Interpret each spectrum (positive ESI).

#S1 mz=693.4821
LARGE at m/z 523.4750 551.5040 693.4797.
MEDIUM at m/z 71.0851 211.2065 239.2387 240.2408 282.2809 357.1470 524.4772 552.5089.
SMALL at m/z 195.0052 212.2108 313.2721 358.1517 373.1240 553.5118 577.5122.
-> Fragments with one fitting formula: 71.0851 C5H11+. No formula scored well. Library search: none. It comes off at 43.4 min.

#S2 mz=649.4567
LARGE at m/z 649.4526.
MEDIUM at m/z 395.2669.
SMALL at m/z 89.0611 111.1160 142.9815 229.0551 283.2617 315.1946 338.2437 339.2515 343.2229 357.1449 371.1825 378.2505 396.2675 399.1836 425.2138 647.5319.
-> Fragments with one fitting formula: 111.1160 C8H15+. No formula scored well. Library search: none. It comes off at 43.6 min.

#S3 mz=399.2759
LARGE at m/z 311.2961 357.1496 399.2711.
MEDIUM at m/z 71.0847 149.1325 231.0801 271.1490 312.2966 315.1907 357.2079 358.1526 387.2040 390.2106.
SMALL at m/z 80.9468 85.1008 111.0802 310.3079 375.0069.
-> Fragments with one fitting formula: 149.1325 C11H17+, 85.1008 C6H13+, 71.0847 C5H11+. No formula scored well. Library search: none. It comes off at 43.6 min.

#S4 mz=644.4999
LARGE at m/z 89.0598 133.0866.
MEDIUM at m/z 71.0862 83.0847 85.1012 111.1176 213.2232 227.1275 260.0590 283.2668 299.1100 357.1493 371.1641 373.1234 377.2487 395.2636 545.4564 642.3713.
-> Fragments with one fitting formula: 133.0866 C6H13O3+, 111.1176 C8H15+, 89.0598 C4H9O2+, 85.1012 C6H13+, 83.0847 C6H11+, 71.0862 C5H11+. No formula scored well. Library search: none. It comes off at 43.6 min.

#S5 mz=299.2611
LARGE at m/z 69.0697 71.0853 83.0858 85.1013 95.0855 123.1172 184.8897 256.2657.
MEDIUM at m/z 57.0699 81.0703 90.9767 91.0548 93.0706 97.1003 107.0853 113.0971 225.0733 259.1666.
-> Fragments with one fitting formula: 95.0855 C7H11+, 93.0706 C7H9+, 91.0548 C7H7+, 85.1013 C6H13+, 83.0858 C6H11+, 81.0703 C6H9+, 71.0853 C5H11+, 69.0697 C5H9+, 57.0699 C4H9+. No formula scored well. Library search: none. It comes off at 43.5 min.

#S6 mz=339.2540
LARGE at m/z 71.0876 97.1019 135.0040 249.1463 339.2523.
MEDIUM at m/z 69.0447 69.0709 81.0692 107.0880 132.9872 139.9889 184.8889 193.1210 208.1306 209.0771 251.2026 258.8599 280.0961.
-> Fragments with one fitting formula: 97.1019 C7H13+, 69.0709 C5H9+, 69.0447 C3H5N2+. No formula scored well. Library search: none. It comes off at 43.5 min.

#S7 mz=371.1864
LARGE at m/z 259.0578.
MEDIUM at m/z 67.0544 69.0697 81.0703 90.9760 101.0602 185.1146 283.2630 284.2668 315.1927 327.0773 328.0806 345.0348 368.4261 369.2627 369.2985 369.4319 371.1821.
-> Fragments with one fitting formula: 101.0602 C5H9O2+, 81.0703 C6H9+, 69.0697 C5H9+, 67.0544 C5H7+. No formula scored well. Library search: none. It comes off at 43.5 min.

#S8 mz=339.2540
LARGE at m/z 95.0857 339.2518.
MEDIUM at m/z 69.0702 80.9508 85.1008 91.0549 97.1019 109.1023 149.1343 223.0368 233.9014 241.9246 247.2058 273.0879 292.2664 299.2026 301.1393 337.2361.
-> Ion formula probably C20H35O4+. Much of the strong signal is not assigned to this ion. It comes off at 43.6 min.

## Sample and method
Acquired on: maXis
Study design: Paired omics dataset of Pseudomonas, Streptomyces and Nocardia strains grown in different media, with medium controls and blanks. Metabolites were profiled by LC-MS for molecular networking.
Run type: blank
Study: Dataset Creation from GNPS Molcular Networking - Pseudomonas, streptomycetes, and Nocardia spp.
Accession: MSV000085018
